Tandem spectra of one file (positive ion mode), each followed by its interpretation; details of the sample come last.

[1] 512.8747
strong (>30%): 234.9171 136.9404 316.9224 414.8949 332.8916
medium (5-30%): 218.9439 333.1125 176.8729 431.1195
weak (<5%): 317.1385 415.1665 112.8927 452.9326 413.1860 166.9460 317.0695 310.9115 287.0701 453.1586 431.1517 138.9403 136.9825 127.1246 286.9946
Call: Likely inorganic or metal-containing ion. tR 0.5 min.

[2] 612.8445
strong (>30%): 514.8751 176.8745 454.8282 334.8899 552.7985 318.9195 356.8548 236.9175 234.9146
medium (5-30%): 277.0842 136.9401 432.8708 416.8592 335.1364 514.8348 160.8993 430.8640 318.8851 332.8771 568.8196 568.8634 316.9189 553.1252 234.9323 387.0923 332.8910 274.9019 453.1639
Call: Likely inorganic or metal-containing ion. This scan alone may not settle the call. tR 0.5 min.

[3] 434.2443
strong (>30%): 417.2182 [C26H29N2O3+ (NH3 lost)] 119.0863 [C9H11+] 120.0897 434.2455 [precursor]
medium (5-30%): 135.0811 [C9H11O+] 136.0842 283.1444 [C17H19N2O2+ (C9H13NO lost)] 121.0933 282.1417 416.2159 137.0874
weak (<5%): 399.2081 107.0862 281.1374 108.0893 297.1248 147.0663 129.0545
Call: Ion formula probably C26H32N3O3+. This scan alone may not settle the call. tR 0.6 min.

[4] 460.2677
strong (>30%): 460.2704 [precursor] 415.2123 [C24H31O6+ (C2H7N lost)] 119.0862 [C9H11+]
medium (5-30%): 135.0808 [C9H11O+] 281.1384 [C15H21O5+ (C11H17NO lost)]
weak (<5%): 295.1173 107.0862 129.0545 397.1966 147.0654 133.0647
Call: Ion formula probably C26H38NO6+. tR 0.6 min.

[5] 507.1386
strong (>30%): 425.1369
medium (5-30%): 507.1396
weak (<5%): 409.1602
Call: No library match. Ranked ion formulas (unconfirmed): C23H29ClNaO9+ 0.13. tR 0.6 min.

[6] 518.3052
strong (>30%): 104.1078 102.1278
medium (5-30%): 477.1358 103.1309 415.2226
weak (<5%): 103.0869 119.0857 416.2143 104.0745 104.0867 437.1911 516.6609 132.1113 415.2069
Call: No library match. No formula scored well. Small ions: 104.1078 C5H14NO+, 102.1278 C6H16N+. tR 0.6 min.

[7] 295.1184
strong (>30%): 133.0648 [C9H9O+ (C6H10O5 lost)] 295.1176 [precursor] 277.2140
medium (5-30%): 249.2191 149.0226 [C8H5O3+ (C7H14O3 lost)] 277.1060 [C15H17O5+ (H2O lost)] 105.0686 [C8H9+ (C7H10O6 lost)] 259.2088 231.2068 136.9419 161.1350 127.0385 [C6H7O3+ (C9H12O3 lost)]
weak (<5%): 151.1120 [C10H15O+ (C5H4O5 lost)] 162.0930 221.1136 161.0847 151.0819 97.0276 [C5H5O2+ (C10H14O4 lost)] 204.1142 135.1144 145.1017 77.0364 277.1442 256.9796 79.0600 241.1928 109.0634 278.2178
Call: Ion formula probably C15H19O6+. This scan alone may not settle the call. tR 0.6 min.

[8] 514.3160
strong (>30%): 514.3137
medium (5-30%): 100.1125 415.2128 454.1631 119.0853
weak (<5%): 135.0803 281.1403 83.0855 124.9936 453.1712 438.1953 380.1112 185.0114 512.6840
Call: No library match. No formula scored well. Small ions: 119.0853 C9H11+, 100.1125 C6H14N+, 83.0855 C6H11+. tR 0.6 min.

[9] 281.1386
strong (>30%): 135.0804 [C9H11O+ (C6H10O4 lost)] 281.1393 [precursor] 107.0853 [C8H11+ (C7H10O5 lost)]
medium (5-30%): 151.0277 150.0255 149.0239 [C8H5O3+ (C7H16O2 lost)] 69.0362 147.0649 [C6H11O4+ (C9H10O lost)] 129.0551 [C6H9O3+ (C9H12O2 lost)] 133.0652 [C9H9O+ (C6H12O4 lost)] 119.0853 [C9H11+ (C6H10O5 lost)] 91.0547 [C7H7+ (C8H14O5 lost)] 105.0709 [C8H9+ (C7H12O5 lost)] 85.0288 [C4H5O2+ (C11H16O3 lost)]
weak (<5%): 83.0500 [C5H7O+ (C10H14O4 lost)] 57.0353 61.0310 111.0460 206.0906 207.0866
Call: C15H21O5+; most likely C15H20O5 as [M+H]+. No structure assigned. tR 0.6 min.

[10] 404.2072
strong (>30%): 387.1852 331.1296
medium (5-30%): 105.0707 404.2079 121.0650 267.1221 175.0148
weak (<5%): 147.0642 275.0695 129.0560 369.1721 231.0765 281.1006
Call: Ion formula probably C22H30NO6+. tR 0.6 min.

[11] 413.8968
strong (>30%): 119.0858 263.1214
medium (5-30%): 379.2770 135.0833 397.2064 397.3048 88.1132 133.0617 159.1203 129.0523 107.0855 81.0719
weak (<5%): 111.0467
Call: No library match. No formula scored well. Small ions: 119.0858 C9H11+, 107.0855 C8H11+, 88.1132 C5H14N+. tR 0.6 min.

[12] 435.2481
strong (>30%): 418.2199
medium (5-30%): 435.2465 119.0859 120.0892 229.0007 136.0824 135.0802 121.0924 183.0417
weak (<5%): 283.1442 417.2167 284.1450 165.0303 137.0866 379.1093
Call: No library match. No formula scored well. Precursor loses NH3 to 418.2199. Small ions: 119.0859 C9H11+. tR 0.7 min.

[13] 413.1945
strong (>30%): 413.1956 [precursor] 133.0653 [C9H9O+] 279.1232 [C15H19O5+ (C9H10O lost)]
medium (5-30%): 263.1265 [C15H19O4+ (C9H10O2 lost)] 395.1847 [C24H27O5+ (H2O lost)] 396.3029 119.0863 [C9H11+]
weak (<5%): 105.0711 [C8H9+] 69.0341 129.0543 199.1123 151.0723 185.0980 135.0806 111.0473 284.1831 107.0867
Call: C24H29O6+; most likely C24H28O6 as [M+H]+. No structure assigned. tR 0.8 min.

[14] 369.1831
strong (>30%): 313.1194 [C17H17N2O4+ (C4H8 lost)] 369.1814 [precursor]
medium (5-30%): 257.0563 [C13H9N2O4+ (C8H16 lost)] 83.0508 175.0149
weak (<5%): 352.2728 227.0424 227.0531
Call: Ion formula probably C21H25N2O4+. tR 0.8 min.

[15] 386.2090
strong (>30%): 369.1824 [C19H30O5P+ (NH3 lost)] 313.1199 [C15H22O5P+ (C4H11N lost)]
medium (5-30%): 386.2102 [precursor] 257.0568 [C11H14O5P+ (C8H19N lost)] 83.0505 [C5H7O+]
weak (<5%): 175.0143 [C6H8O4P+] 227.0475
Call: Ion formula probably C19H33NO5P+. tR 0.8 min.

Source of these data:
Species: Mus musculus
Strain: C57BL/6
Time: 24 weeks of age
Treatment: control diet
Material: sciatic nerve
Dataset: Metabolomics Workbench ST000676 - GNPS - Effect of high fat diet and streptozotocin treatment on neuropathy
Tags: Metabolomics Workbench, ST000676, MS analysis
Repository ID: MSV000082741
